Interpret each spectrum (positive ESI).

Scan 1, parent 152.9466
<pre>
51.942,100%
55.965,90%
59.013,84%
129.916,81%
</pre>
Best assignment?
Reads as inorganic or metal-containing ion. Confidence 0.65. RT 10.3 min. Energy setting: 35.

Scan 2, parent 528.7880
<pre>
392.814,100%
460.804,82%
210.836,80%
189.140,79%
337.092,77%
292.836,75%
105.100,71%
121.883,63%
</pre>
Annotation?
Reads as inorganic or metal-containing ion. Confidence 0.65. RT 11.6 min. Energy setting: 35.

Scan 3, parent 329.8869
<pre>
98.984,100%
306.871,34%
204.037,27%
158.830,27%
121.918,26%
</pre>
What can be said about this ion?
Reads as inorganic or metal-containing ion. Confidence 0.65. RT 14.4 min. Energy setting: 35.

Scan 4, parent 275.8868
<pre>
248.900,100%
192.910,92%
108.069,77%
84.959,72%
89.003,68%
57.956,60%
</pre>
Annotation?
Reads as inorganic or metal-containing ion. Confidence 0.65. RT 14.3 min. Energy setting: 35.

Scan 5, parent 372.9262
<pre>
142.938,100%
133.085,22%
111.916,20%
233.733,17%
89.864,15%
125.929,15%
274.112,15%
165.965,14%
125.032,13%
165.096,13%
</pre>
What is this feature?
Reads as inorganic or metal-containing ion. Confidence 0.65. RT 12.6 min. Energy setting: 35.

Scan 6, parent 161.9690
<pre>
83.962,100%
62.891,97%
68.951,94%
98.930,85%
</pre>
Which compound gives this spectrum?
Reads as inorganic or metal-containing ion. Confidence 0.65. The spectrum may be mixed. RT 11.1 min. Energy setting: 35.

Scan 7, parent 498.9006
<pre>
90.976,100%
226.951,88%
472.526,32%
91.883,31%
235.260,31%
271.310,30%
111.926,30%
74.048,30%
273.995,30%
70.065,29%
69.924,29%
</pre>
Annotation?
Reads as inorganic or metal-containing ion. Confidence 0.65. RT 10.1 min. Energy setting: 35.

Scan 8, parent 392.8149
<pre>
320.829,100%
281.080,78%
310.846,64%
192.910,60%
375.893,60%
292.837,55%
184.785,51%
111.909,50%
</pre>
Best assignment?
Reads as inorganic or metal-containing ion. Confidence 0.65. The spectrum may be mixed. RT 11.7 min. Energy setting: 35.

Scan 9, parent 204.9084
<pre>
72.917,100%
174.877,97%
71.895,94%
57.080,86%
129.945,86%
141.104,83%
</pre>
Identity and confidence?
Reads as inorganic or metal-containing ion. Confidence 0.65. RT 12.6 min. Energy setting: 35.

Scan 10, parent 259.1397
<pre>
86.060,100% = C4H8NO+ (loss of C6H11N3O3)
143.081,31% = C6H11N2O2+ (loss of C4H8N2O2)
171.076,27% = C7H11N2O3+ (loss of C3H8N2O)
192.875,19%
221.865,18%
93.996,18%
68.083,16%
217.914,16%
103.105,15%
</pre>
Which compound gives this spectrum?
Ion C10H19N4O4+, likely [M+H]+ of C10H18N4O4; structure open. A better scan would help confirm this. Confidence 0.89. RT 9.9 min. Energy setting: 35.
Structure candidates for C10H18N4O4 [M+H]+, most likely first: 12% NC(=O)CNC(=O)C(CO)NC(=O)C1CCCN1 (in silico) | 3% NC(=O)CNC(=O)C1CCCN1C(=O)C(N)CO (in silico) | 85% none of these

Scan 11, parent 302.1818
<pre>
129.102,100% = C6H13N2O+ (loss of C6H11N3O3)
84.080,51% = C5H10N+
242.992,20%
182.130,20%
280.845,18%
68.949,18%
</pre>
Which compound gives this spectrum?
Ion formula probably C12H24N5O4+. This ion alone may not settle the call. Confidence 0.87. RT 9.9 min. Energy setting: 35.

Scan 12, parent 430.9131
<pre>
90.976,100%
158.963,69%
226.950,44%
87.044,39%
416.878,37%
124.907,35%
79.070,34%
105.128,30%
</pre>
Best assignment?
Likely salt cluster ion: C6H6O12Na7+. Confidence 0.84. RT 10.6 min. Energy setting: 35.

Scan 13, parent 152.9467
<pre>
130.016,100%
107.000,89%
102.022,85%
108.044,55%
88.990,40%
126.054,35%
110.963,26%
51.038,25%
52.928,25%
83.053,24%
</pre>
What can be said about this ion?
No formula scored well. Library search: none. RT 13.6 min. Energy setting: 35.

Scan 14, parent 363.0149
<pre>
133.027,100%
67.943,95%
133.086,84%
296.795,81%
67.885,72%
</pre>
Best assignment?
Ion formula probably C16H14Cl2NaO4+. Much of the strong signal is not assigned to this ion. RT 12.6 min. Energy setting: 35.

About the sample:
Source: Homo sapiens
Instrument: Obitrap ID-X Tribrid
Time: 2-10 days (fresh, pre-placement)
Clinical group: deceased body donor
Method: HILIC, positive ESI, metabolomics
Decomposition stage: Fresh
Material: tibial bone
Study: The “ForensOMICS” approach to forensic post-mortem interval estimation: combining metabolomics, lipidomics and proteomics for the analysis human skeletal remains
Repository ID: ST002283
